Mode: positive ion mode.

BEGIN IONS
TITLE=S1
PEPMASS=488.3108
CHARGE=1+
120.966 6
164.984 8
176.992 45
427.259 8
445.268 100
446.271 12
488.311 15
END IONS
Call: Probably LPE O-18:1, C23H48NO6P, as [M+Na]+. Confidence 0.72. tR 7.0 min.
Peak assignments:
- 176.992: C3H7NaO5P+
- 427.259: C21H41NaO5P+ (C2H7NO lost)
- 445.268: C21H43NaO6P+ (C2H5N lost)
- 488.311: precursor

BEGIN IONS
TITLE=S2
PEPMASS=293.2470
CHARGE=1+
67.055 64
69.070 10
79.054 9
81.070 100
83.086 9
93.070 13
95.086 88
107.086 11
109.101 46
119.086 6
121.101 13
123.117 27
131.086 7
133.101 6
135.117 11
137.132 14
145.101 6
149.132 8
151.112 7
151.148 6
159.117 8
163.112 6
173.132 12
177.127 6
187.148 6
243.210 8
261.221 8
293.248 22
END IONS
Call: Tentatively the lipid FA 18:3 methyl ester (C19H32O2, [M+H]+). Confidence 0.84. tR 7.1 min.
Peak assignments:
- 67.055: C5H7+
- 69.070: C5H9+
- 79.054: C6H7+
- 81.070: C6H9+
- 83.086: C6H11+
- 93.070: C7H9+
- 95.086: C7H11+
- 107.086: C8H11+
- 109.101: C8H13+
- 119.086: C9H11+
- 121.101: C9H13+
- 123.117: C9H15+
- 131.086: C10H11+
- 133.101: C10H13+
- 135.117: C10H15+
- 137.132: C10H17+
- 145.101: C11H13+
- 149.132: C11H17+
- 151.112: C10H15O+
- 151.148: C11H19+
- 159.117: C12H15+
- 163.112: C11H15O+
- 177.127: C12H17O+
- 243.210: C18H27+ (CH6O2 lost)
- 261.221: C18H29O+ (CH4O lost)
- 293.248: precursor

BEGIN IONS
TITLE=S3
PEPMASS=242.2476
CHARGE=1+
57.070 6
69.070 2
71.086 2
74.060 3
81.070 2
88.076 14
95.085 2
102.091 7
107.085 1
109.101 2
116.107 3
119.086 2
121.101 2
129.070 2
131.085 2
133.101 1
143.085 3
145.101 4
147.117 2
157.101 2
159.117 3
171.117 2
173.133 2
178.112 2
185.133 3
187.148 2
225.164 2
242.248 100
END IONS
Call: C15H32NO+; most likely C15H31NO as [M+H]+. No structure assigned. This scan alone may not settle the call. Confidence 0.81. tR 7.1 min.
Peak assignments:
- 57.070: C4H9+
- 69.070: C5H9+
- 71.086: C5H11+
- 74.060: C3H8NO+
- 81.070: C6H9+
- 88.076: C4H10NO+
- 95.085: C7H11+
- 102.091: C5H12NO+
- 107.085: C8H11+
- 109.101: C8H13+
- 116.107: C6H14NO+
- 121.101: C9H13+
- 242.248: precursor
Ranked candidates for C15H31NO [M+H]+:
- Pentadecanamide, CCCCCCCCCCCCCCC(N)=O (30%)
- 4-undecylmorpholine, CCCCCCCCCCCN1CCOCC1 (4%)
- none of these (66%)

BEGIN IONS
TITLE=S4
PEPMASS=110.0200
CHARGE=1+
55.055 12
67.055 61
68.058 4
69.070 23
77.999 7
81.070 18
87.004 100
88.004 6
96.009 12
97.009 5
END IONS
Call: Not annotated. tR 7.2 min.

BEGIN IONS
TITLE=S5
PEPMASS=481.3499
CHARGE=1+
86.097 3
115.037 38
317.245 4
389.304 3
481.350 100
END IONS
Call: By mass alone: 86.097 C5H12N+. Candidate ion formulas, none certain: C26H50NaO6+ (65% of fragment height). tR 7.2 min.

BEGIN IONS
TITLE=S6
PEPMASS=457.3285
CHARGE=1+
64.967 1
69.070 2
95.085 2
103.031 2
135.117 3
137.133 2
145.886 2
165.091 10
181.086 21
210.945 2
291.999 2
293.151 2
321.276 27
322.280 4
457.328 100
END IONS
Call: Ion formula probably C27H46NaO4+. Another ion of the same compound would help confirm this. Confidence 0.51. tR 7.2 min.
Peak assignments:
- 69.070: C5H9+
- 95.085: C7H11+
- 135.117: C10H15+
- 137.133: C10H17+
- 165.091: C10H13O2+
- 181.086: C10H13O3+
- 321.276: C19H38NaO2+
- 457.328: precursor

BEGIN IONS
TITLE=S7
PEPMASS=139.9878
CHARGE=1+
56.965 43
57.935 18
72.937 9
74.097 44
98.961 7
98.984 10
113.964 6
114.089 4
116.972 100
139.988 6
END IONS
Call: Reads as inorganic or metal-containing ion. Confidence 0.80. tR 7.2 min.

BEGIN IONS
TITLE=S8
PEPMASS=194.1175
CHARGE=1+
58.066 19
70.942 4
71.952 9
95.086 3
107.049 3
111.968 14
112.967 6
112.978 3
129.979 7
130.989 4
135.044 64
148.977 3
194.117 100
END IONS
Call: C11H16NO2+; most likely C11H16NO2 as [M]+. No structure assigned. Confidence 0.73. tR 7.2 min.
Peak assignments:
- 58.066: C3H8N+
- 95.086: C7H11+ (C4H5NO2 lost)
- 107.049: C7H7O+ (C4H9NO lost)
- 135.044: C8H7O2+ (C3H9N lost)
- 194.117: precursor
Ranked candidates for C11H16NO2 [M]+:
- (4-carboxyphenyl)methyl-trimethylazanium, C[N+](C)(C)Cc1ccc(C(=O)O)cc1 (46%)
- none of these (54%)

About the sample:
Source: Homo sapiens
Mass spectrometer: Q Exactive
Preparation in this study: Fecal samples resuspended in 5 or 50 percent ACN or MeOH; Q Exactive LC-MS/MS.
Extract: 50% acetonitrile
Material: feces
Title: Fecal characterization test dataset
